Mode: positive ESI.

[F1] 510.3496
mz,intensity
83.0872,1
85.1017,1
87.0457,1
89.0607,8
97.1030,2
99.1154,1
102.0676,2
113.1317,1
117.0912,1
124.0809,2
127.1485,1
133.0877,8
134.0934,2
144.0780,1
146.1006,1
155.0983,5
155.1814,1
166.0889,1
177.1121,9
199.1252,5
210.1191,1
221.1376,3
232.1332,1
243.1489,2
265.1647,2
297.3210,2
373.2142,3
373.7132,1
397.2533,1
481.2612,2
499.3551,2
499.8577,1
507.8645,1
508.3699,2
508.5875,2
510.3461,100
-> Tentative composition C25H54NO5P2+. A better scan would help confirm this. Retention time: 8.1 min.

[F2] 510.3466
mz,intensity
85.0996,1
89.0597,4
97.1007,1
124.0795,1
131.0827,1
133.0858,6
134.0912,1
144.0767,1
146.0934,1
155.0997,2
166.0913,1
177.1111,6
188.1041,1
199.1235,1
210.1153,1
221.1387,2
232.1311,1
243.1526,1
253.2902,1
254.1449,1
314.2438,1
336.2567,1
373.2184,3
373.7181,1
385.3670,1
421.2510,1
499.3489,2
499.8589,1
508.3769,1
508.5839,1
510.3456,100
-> Tentative composition C25H54NO5P2+. A better scan would help confirm this. Retention time: 8.1 min.

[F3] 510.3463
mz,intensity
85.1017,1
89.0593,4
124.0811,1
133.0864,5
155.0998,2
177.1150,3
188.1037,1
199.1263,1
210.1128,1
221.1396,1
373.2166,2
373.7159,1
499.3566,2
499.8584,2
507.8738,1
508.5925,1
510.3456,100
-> Tentative composition C25H54NO5P2+. A better scan would help confirm this. Retention time: 8.1 min.

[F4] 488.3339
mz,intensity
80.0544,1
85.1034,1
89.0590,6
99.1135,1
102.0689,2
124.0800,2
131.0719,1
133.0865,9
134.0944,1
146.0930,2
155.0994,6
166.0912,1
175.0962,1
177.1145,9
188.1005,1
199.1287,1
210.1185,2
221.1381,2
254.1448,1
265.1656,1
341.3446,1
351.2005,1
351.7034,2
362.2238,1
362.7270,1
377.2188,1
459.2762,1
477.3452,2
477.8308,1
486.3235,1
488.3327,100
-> Fragments with one fitting formula: 146.0930 C5H12N3O2+, 133.0865 C6H13O3+. Commonly read as 133.0865 (polyethylene glycol unit), though other structures fit. No confident formula. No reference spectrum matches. Retention time: 8.1 min.

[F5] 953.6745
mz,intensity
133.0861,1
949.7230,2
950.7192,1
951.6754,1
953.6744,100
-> Tentative composition C48H98NaO16+. Another ion of the same compound would help confirm this. Retention time: 8.1 min.

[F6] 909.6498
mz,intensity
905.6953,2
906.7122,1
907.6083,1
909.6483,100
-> Tentative composition C46H94NaO15+. Another ion of the same compound would help confirm this. Retention time: 8.1 min.

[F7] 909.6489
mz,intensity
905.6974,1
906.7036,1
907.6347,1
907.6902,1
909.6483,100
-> Tentative composition C46H94NaO15+. Another ion of the same compound would help confirm this. Retention time: 8.1 min.

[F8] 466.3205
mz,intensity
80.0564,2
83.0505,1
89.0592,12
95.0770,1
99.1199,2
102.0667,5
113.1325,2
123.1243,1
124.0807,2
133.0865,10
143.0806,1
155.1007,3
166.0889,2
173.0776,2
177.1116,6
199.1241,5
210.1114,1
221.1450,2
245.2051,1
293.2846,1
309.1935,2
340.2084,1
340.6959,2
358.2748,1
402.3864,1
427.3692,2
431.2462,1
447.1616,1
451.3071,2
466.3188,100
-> Fragments with one fitting formula: 133.0865 C6H13O3+, 113.1325 C8H17+, 89.0592 C4H9O2+. Commonly read as 133.0865 (polyethylene glycol unit), 89.0592 (polyethylene glycol unit), though other structures fit. No confident formula. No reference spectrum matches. Retention time: 8.1 min.

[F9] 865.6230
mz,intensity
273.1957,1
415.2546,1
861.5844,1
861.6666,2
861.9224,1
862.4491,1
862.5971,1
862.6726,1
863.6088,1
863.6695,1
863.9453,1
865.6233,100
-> Tentative composition C44H90NaO14+. Another ion of the same compound would help confirm this. Retention time: 8.1 min.

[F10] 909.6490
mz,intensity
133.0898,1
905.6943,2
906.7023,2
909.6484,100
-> Tentative composition C46H94NaO15+. Another ion of the same compound would help confirm this. Retention time: 8.1 min.

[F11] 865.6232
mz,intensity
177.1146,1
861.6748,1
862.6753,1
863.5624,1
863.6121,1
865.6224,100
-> Tentative composition C44H90NaO14+. Another ion of the same compound would help confirm this. Retention time: 8.1 min.

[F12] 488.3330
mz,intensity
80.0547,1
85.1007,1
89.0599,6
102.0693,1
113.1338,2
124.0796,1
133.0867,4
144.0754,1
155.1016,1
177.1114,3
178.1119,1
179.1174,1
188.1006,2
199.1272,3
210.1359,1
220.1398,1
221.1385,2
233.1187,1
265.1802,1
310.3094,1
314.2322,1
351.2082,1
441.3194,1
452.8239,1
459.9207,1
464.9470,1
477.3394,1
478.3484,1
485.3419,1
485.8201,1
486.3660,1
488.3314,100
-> Fragments with one fitting formula: 133.0867 C6H13O3+, 89.0599 C4H9O2+, 85.1007 C6H13+. Commonly read as 133.0867 (polyethylene glycol unit), 89.0599 (polyethylene glycol unit), though other structures fit. No confident formula. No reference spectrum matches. Retention time: 8.1 min.

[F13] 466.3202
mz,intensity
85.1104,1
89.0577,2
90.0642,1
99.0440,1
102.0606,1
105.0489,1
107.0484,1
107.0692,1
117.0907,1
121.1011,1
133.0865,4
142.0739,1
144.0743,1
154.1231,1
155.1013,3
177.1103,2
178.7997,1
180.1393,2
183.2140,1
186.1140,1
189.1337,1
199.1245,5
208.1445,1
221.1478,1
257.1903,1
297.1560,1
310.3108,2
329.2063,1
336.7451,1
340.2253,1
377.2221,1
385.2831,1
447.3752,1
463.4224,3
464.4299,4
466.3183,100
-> Fragments with one fitting formula: 154.1231 C9H16NO+, 133.0865 C6H13O3+, 121.1011 C9H13+. Commonly read as 133.0865 (polyethylene glycol unit), though other structures fit. No confident formula. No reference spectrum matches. Retention time: 8.1 min.

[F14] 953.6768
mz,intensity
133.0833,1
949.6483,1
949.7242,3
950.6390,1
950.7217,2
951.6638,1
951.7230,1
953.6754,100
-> Tentative composition C48H98NaO16+. Another ion of the same compound would help confirm this. Retention time: 8.2 min.

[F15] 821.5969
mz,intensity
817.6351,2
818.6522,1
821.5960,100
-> Tentative composition C42H86NaO13+. Another ion of the same compound would help confirm this. Retention time: 8.2 min.

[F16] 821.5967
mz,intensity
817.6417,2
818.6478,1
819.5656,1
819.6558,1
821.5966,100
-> Tentative composition C42H86NaO13+. Another ion of the same compound would help confirm this. Retention time: 8.2 min.
